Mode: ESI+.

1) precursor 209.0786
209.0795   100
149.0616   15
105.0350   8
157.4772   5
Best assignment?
Tentative composition C11H13O4+. This scan alone may not settle the call. Estimated probability 0.77. RT 144 s.
Peak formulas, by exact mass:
  209.0795 = precursor
  149.0616 = C9H9O2+ loss of C2H4O2
  105.0350 = C7H5O+ loss of C4H8O3
Chance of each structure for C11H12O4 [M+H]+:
  3,3-dimethoxy-1-phenylpropane-1,2-dione, COC(OC)C(=O)C(=O)c1ccccc1: 0.20
  not listed: 0.80

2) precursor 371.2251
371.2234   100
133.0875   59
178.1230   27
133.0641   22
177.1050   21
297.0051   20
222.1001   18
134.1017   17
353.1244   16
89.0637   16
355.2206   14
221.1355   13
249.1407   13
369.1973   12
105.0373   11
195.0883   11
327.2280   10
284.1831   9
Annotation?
Ion formula C16H35O9+; adduct and structure open. This scan alone may not settle the call. RT 146 s.

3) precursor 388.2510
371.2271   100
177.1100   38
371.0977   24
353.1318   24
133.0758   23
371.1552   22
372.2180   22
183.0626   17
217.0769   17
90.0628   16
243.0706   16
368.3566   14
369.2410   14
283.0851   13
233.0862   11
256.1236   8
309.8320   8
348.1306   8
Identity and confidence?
Tentative composition C16H38NO9+. This scan alone may not settle the call. Some main peaks are unassigned, so the spectrum may be mixed. RT 147 s.

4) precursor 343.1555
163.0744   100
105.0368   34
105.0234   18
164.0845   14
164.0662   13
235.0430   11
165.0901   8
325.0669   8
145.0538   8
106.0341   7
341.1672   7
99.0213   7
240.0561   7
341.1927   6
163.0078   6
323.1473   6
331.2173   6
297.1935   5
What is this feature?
Likely Di(propylene glycol) dibenzoate, CC(COCC(C)OC(=O)c1ccccc1)OC(=O)c1ccccc1 (C20H22O5, [M+H]+). Estimated probability 0.83. RT 153 s.
Peak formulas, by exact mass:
  165.0901 = C10H13O2+ (piece *CC(C)OC(=O)c1ccccc1)
  163.0744 = C10H11O2+ (piece *CC(C)OC(=O)c1ccccc1)
Chance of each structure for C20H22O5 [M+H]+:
  Di(propylene glycol) dibenzoate, CC(COCC(C)OC(=O)c1ccccc1)OC(=O)c1ccccc1: 0.83
  not listed: 0.17

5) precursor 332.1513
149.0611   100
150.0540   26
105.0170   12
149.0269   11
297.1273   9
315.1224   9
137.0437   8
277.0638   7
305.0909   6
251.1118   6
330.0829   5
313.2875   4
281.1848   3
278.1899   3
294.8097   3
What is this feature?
Ion formula C18H22NO5+; adduct and structure open. This scan alone may not settle the call. Estimated probability 0.91. RT 154 s.
Peak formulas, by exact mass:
  315.1224 = C18H19O5+ loss of NH3
  150.0540 = C8H8NO2+ loss of C10H14O3
  149.0611 = C9H9O2+ loss of C9H13NO3
  137.0437 = C4H9O5+ loss of C14H13N
  105.0170 = C3H5O4+

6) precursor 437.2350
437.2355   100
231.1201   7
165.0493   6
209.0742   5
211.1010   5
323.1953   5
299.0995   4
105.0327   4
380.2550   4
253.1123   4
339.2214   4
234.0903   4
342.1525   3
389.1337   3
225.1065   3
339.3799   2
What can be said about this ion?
Ion formula C18H38NaO10+; adduct and structure open. This ion alone may not settle the call. RT 155 s.

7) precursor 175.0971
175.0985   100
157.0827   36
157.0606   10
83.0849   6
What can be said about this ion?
Ion formula C8H15O4+; adduct and structure open. This scan alone may not settle the call. RT 158 s.

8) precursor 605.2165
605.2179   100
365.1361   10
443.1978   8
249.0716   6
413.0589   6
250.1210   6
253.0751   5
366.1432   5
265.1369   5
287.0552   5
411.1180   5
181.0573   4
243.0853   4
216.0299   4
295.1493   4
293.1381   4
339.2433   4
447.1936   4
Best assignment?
Tentatively Lyoniresinol 9'-glucoside, COc1cc(C2c3c(cc(OC)c(O)c3OC)CC(CO)C2COC2OC(CO)C(O)C(O)C2O)cc(OC)c1O or a related isomer (C28H38O13, [M+Na]+). This scan alone may not settle the call. Estimated probability 0.53. RT 162 s.
Peak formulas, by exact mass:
  605.2179 = precursor
  411.1180 = C15H23O13+ loss of C13H15Na
  365.1361 = C20H22NaO5+
Chance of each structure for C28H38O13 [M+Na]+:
  Lyoniresinol 9'-glucoside, COc1cc(C2c3c(cc(OC)c(O)c3OC)CC(CO)C2COC2OC(CO)C(O)C(O)C2O)cc(OC)c1O: 0.53
  not listed: 0.47

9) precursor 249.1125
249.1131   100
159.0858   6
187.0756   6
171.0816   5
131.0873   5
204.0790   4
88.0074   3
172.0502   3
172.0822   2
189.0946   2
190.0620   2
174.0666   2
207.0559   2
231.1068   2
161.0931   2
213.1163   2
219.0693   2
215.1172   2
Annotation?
Tentative composition C14H17O4+. RT 162 s.

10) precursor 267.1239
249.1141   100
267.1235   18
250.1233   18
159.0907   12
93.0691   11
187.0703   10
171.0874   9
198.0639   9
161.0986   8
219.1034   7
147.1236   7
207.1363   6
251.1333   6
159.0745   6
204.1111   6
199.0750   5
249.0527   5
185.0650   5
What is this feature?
Tentative composition C14H19O5+. This scan alone may not settle the call. Estimated probability 0.78. RT 164 s.
Peak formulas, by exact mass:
  267.1235 = precursor
  249.1141 = C14H17O4+ loss of H2O
  219.1034 = C13H15O3+ loss of CH4O2
  199.0750 = C13H11O2+ loss of CH8O3
  93.0691 = C7H9+ loss of C7H10O5

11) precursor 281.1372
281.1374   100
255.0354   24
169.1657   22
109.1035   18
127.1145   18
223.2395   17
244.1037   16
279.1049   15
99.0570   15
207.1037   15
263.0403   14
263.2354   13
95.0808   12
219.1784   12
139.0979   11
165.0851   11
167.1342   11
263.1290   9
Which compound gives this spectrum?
Mass differences fit H2O to 263.1290. Fragments with one fitting formula: 99.0570 C4H7N2O+. RT 167 s.

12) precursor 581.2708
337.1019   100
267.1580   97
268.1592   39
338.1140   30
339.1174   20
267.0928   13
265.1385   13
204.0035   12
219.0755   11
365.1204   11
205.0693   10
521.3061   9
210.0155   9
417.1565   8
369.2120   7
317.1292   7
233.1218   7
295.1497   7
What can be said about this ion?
Ion C31H42NaO9+, likely [M+Na]+ of C31H42O9; structure open. This scan alone may not settle the call. Estimated probability 0.72. RT 167 s.
Peak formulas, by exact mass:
  369.2120 = C16H33O9+
  339.1174 = C18H20NaO5+
  337.1019 = C18H18NaO5+
  265.1385 = C13H22NaO4+

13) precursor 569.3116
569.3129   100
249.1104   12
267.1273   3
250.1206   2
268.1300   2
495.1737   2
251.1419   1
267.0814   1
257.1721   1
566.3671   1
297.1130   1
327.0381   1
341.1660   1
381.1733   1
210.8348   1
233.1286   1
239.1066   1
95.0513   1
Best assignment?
Likely dodecaethylene glycol, OCCOCCOCCOCCOCCOCCOCCOCCOCCOCCOCCOCCO (C24H50O13, [M+Na]+). This ion alone may not settle the call. Estimated probability 0.76. RT 171 s.
Peak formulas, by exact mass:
  569.3129 = precursor
  381.1733 = C14H30NaO10+ loss of C10H20O3

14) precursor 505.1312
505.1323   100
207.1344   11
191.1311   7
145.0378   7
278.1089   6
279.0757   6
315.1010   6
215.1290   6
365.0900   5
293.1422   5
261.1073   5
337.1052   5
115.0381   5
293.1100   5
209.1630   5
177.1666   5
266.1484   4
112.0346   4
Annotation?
Ion formula C22H26NaO12+; adduct and structure open. This ion alone may not settle the call. RT 172 s.

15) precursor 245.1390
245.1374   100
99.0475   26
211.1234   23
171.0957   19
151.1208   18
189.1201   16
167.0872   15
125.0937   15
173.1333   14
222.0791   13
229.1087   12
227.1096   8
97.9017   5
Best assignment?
Tentative composition C12H21O5+. This scan alone may not settle the call. RT 174 s.

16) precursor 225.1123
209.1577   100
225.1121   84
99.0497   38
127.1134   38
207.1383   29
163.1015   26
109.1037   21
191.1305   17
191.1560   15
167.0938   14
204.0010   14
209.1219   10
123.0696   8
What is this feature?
Ion formula C12H17O4+; adduct and structure open. This scan alone may not settle the call. Some main peaks are unassigned, so the spectrum may be mixed. RT 174 s.

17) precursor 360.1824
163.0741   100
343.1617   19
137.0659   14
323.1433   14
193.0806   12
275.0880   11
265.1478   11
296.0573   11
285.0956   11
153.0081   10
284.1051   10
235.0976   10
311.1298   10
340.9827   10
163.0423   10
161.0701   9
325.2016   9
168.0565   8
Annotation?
Likely Di(propylene glycol) dibenzoate, CC(COCC(C)OC(=O)c1ccccc1)OC(=O)c1ccccc1 or a close isomer (C20H22O5, [M+NH4]+). Likely class: Benzene and substituted derivatives. This scan alone may not settle the call. Estimated probability 0.78. RT 174 s.
Peak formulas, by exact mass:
  311.1298 = C19H19O4+ loss of CH7NO
  235.0976 = C13H15O4+ loss of C7H11NO
  163.0741 = C10H11O2+ loss of C10H15NO3
Chance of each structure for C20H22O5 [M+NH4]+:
  Di(propylene glycol) dibenzoate, CC(COCC(C)OC(=O)c1ccccc1)OC(=O)c1ccccc1: 0.46
  2-(2-benzoyloxypropoxy)propyl benzoate, CC(COC(=O)c1ccccc1)OCC(C)OC(=O)c1ccccc1: 0.19
  2-(1-benzoyloxypropan-2-yloxy)propyl benzoate, CC(COC(=O)c1ccccc1)OC(C)COC(=O)c1ccccc1: 0.09
  3-(3-benzoyloxypropoxy)propyl benzoate, O=C(OCCCOCCCOC(=O)c1ccccc1)c1ccccc1: 0.08
  not listed: 0.18

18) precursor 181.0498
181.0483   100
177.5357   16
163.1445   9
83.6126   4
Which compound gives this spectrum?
Tentative composition C9H9O4+. This scan alone may not settle the call. RT 177 s.

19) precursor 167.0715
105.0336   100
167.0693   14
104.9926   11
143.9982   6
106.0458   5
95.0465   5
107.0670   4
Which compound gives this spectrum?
Tentatively 2-Hydroxyethyl benzoate, O=C(OCCO)c1ccccc1 (C9H10O3, [M+H]+). This scan alone may not settle the call. Estimated probability 0.52. RT 180 s.
Peak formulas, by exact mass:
  167.0693 = precursor
  105.0336 = C7H5O+ loss of C2H6O2
Chance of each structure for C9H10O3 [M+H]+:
  2-Hydroxyethyl benzoate, O=C(OCCO)c1ccccc1: 0.52
  2-phenyl-1,3-dioxolan-2-ol, OC1(c2ccccc2)OCCO1: 0.03
  not listed: 0.45

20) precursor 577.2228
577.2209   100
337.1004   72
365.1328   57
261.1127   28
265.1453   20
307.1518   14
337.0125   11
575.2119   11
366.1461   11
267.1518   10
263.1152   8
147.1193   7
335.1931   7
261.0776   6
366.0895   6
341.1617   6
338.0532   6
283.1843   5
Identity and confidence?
Ion C27H38NaO12+, likely [M+Na]+ of C27H38O12; structure open. This ion alone may not settle the call. Estimated probability 0.79. RT 182 s.
Peak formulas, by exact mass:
  577.2209 = precursor
  365.1328 = C20H22NaO5+
  341.1617 = C17H25O7+
  265.1453 = C15H21O4+
  261.0776 = C14H13O5+

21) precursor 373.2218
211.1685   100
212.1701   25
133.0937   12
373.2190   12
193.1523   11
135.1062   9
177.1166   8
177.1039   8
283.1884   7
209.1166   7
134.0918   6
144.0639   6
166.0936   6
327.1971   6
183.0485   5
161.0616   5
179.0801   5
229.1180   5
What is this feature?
Ion C19H33O7+, likely [M+H]+ of C19H32O7; structure open. This scan alone may not settle the call. Estimated probability 0.76. RT 188 s.
Peak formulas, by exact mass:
  373.2190 = precursor
  283.1884 = C16H27O4+ loss of C3H6O3
  211.1685 = C13H23O2+ loss of C6H10O5
  209.1166 = C12H17O3+ loss of C7H16O4
  183.0485 = C5H11O7+ loss of C14H22
  161.0616 = C10H9O2+

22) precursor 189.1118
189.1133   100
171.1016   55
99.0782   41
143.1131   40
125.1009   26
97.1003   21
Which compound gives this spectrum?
Ion C9H17O4+, likely [M+H]+ of C9H16O4; structure open. RT 188 s.

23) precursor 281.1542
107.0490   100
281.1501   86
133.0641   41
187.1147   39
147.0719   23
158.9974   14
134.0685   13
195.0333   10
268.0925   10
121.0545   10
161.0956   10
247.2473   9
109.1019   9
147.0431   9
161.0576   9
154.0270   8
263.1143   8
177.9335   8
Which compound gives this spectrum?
Fragments with one fitting formula: 109.1019 C8H13+. RT 189 s.

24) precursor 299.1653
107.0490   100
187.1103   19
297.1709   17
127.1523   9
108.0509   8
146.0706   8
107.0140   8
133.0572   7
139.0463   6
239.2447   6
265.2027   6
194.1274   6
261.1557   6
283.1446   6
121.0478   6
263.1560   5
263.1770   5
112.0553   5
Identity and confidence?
Tentative composition C19H23O3+. Estimated probability 0.69. RT 190 s.
Peak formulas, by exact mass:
  187.1103 = C13H15O+ loss of C6H8O2
  107.0490 = C7H7O+ loss of C12H16O2
Chance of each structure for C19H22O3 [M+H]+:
  1,7-bis(4-hydroxyphenyl)heptan-3-one, O=C(CCCCc1ccc(O)cc1)CCc1ccc(O)cc1: 0.13
  not listed: 0.87

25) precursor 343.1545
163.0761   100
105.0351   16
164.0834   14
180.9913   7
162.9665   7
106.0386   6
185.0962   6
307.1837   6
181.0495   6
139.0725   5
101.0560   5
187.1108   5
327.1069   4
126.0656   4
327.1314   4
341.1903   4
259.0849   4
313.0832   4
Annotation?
Tentatively Di(propylene glycol) dibenzoate, CC(COCC(C)OC(=O)c1ccccc1)OC(=O)c1ccccc1 (C20H22O5, [M+H]+). This scan alone may not settle the call. Estimated probability 0.50. RT 190 s.
Peak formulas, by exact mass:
  187.1108 = C13H15O+ loss of C7H8O4
  185.0962 = C13H13O+ loss of C7H10O4
  181.0495 = C9H9O4+ loss of C11H14O
  163.0761 = C10H11O2+ loss of C10H12O3
  105.0351 = C7H5O+
Chance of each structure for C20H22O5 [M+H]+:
  Di(propylene glycol) dibenzoate, CC(COCC(C)OC(=O)c1ccccc1)OC(=O)c1ccccc1: 0.50
  2-(2-benzoyloxypropoxy)propyl benzoate, CC(COC(=O)c1ccccc1)OCC(C)OC(=O)c1ccccc1: 0.04
  not listed: 0.46

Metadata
Source: Homo sapiens
Instrument: maXis
Method: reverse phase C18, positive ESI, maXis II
Material: skin swab
Extract: 80% methanol
Clinical group: deceased
Treatment: decomposition of donor body outdoors
Data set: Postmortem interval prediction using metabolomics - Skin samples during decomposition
